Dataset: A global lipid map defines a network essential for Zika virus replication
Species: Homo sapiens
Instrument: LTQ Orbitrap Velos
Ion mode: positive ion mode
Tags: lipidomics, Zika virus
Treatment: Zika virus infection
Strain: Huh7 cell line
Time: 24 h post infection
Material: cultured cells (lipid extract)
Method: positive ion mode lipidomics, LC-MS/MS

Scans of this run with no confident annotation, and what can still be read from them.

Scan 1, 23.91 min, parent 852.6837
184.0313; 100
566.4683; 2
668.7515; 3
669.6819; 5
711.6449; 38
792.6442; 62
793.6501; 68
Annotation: A weak lead: PC O-42:4, C50H94NO7P, [M+H]+. Estimated probability 0.60.

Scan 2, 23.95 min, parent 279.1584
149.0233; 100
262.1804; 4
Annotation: Ion C16H23O4+, likely [M+H]+ of C16H22O4; structure open. Class: Benzene and substituted derivatives. Estimated probability 0.89.
Annotated peaks: 149.0233 C8H5O3+
Chance of each structure for C16H22O4 [M+H]+: Dibutyl phthalate, CCCCOC(=O)c1ccccc1C(=O)OCCCC (0.29) | Diisobutyl phthalate, CC(C)COC(=O)c1ccccc1C(=O)OCC(C)C (0.08) | Octyl hydrogen phthalate, CCCCCCCCOC(=O)c1ccccc1C(=O)O (0.05) | something else (0.58)

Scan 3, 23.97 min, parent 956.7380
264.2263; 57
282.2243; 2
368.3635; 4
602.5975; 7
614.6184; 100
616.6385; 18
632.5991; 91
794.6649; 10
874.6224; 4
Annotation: The ion is C54H102NO12+. This scan alone may not settle the call.

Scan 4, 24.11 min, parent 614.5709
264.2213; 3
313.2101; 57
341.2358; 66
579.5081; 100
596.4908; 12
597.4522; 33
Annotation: Best ion formula, uncertain: C37H76NO5+. This scan alone may not settle the call. Some main peaks are unassigned, so the spectrum may be mixed.

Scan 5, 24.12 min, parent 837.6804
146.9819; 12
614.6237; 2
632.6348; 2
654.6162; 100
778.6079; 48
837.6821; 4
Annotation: Likely the lipid SM 42:1;O2 (C47H95N2O6P, [M+Na]+). Estimated probability 0.83.
Annotated peaks: 146.9819 C2H5NaO4P+ | 778.6079 C44H86NNaO6P+ | 837.6821 precursor

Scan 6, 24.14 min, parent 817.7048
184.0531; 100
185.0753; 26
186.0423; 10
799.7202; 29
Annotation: Best ion formula, uncertain: C47H96N2O6P+. What was isolated is the M+2 isotope of that ion.

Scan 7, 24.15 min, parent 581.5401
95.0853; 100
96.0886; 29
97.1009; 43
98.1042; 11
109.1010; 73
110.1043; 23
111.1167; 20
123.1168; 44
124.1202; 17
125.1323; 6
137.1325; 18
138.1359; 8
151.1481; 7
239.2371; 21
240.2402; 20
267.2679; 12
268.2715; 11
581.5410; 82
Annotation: Best ion formula, uncertain: C37H71O4+.

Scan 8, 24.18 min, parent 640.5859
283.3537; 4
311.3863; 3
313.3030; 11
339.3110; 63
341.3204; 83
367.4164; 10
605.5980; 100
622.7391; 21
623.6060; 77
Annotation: Best ion formula, uncertain: C39H78NO5+. Some main peaks are unassigned, so the spectrum may be mixed.

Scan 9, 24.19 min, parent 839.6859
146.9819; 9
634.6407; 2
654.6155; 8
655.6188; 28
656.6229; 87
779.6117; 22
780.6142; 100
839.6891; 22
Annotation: Best ion formula, uncertain: C47H95N2NaO6P+. What was isolated is the M+2 isotope of that ion.

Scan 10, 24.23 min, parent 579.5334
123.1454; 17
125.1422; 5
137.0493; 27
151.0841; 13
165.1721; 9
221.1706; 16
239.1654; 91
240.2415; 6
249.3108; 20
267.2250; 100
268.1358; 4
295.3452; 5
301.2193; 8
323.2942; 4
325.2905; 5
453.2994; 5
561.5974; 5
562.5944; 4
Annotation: The ion is C37H71O4+. This scan alone may not settle the call.

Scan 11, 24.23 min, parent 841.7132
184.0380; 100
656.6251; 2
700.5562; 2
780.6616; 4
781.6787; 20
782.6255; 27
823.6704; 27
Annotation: Best ion formula, uncertain: C49H98N2O6P+. This scan alone may not settle the call.

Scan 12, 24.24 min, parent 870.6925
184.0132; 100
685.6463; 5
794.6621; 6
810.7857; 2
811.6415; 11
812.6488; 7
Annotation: A weak lead: PC 42:2, C50H97NO8P, [M]+. This scan alone may not settle the call. Estimated probability 0.67.
Annotated peaks: 685.6463 C46H85O3+ | 794.6621 C44H93NO8P+ | 811.6415 C47H90NO7P+•

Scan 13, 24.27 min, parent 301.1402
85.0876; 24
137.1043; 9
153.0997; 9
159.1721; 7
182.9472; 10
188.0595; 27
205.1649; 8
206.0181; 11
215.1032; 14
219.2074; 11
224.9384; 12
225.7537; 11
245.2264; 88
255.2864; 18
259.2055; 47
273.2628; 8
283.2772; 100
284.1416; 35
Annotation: The ion is C16H22NaO4+. This ion alone may not settle the call.

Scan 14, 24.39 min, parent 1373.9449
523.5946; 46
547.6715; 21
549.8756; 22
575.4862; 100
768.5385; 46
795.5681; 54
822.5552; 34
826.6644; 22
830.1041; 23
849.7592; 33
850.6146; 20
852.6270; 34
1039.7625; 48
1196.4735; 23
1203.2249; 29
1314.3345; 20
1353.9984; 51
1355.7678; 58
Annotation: Best ion formula, uncertain: C75H139O17P2+. This ion alone may not settle the call. Some main peaks are unassigned, so the spectrum may be mixed.

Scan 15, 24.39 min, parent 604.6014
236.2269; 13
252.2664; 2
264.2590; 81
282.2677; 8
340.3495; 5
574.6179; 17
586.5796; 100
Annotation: The ion is C40H78NO2+. This scan alone may not settle the call. Some main peaks are unassigned, so the spectrum may be mixed.

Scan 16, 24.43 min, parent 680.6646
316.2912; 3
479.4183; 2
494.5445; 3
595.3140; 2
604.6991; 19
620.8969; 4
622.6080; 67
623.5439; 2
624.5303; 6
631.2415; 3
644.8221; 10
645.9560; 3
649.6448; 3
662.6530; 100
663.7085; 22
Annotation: Reads as inorganic or metal-containing ion. Estimated probability 0.65.

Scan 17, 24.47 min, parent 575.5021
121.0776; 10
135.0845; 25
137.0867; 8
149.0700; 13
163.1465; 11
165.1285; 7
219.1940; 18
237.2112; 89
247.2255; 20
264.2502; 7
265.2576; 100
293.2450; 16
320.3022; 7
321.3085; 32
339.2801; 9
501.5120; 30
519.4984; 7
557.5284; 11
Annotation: Best ion formula, uncertain: C37H67O4+.

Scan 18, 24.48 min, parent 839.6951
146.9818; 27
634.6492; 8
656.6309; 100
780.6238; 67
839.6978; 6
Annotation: Ion C47H97N2NaO6P+, likely [M+Na]+ of C47H97N2O6P; structure open. Class: Sphingolipids. Estimated probability 0.76.
Annotated peaks: 146.9818 C2H5NaO4P+ | 634.6492 C42H84NO2+ | 656.6309 C42H83NNaO2+ | 780.6238 C44H88NNaO6P+ | 839.6978 precursor

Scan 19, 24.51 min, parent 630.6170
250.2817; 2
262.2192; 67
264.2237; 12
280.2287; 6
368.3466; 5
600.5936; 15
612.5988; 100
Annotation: Reads as inorganic or metal-containing ion. Estimated probability 0.80.

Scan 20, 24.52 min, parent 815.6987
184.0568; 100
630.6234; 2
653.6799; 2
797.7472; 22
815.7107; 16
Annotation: Best ion formula, uncertain: C47H96N2O6P+. Some main peaks are unassigned, so the spectrum may be mixed.

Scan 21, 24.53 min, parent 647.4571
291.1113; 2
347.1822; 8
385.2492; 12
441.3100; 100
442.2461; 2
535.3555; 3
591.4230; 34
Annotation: The ion is C42H64O3P+. This scan alone may not settle the call.

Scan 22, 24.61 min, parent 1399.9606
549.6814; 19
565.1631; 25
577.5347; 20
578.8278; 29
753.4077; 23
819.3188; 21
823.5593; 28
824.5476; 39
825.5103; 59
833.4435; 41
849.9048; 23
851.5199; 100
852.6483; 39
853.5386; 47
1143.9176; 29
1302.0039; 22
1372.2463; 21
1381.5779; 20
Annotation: Best ion formula, uncertain: C77H141O17P2+. This ion alone may not settle the call. Some main peaks are unassigned, so the spectrum may be mixed.

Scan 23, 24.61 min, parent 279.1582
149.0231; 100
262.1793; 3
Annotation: Ion C16H23O4+, likely [M+H]+ of C16H22O4; structure open. Class: Benzene and substituted derivatives. Estimated probability 0.98.
Annotated peaks: 149.0231 C8H5O3+
Chance of each structure for C16H22O4 [M+H]+: Dibutyl phthalate, CCCCOC(=O)c1ccccc1C(=O)OCCCC (0.30) | Diisobutyl phthalate, CC(C)COC(=O)c1ccccc1C(=O)OCC(C)C (0.11) | MEHP, CCCCC(CC)COC(=O)c1ccccc1C(=O)O (0.07) | Octyl hydrogen phthalate, CCCCCCCCOC(=O)c1ccccc1C(=O)O (0.05) | something else (0.47)

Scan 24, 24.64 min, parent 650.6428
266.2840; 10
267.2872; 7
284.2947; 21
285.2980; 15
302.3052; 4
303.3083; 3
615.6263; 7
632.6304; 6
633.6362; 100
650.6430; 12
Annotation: The ion is C42H84NO3+.

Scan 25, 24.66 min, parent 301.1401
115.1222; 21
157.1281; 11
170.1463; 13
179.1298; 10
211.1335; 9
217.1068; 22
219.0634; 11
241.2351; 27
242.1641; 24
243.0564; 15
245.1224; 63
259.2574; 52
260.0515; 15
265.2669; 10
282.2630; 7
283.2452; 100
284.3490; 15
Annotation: The ion is C16H22NaO4+. This ion alone may not settle the call.
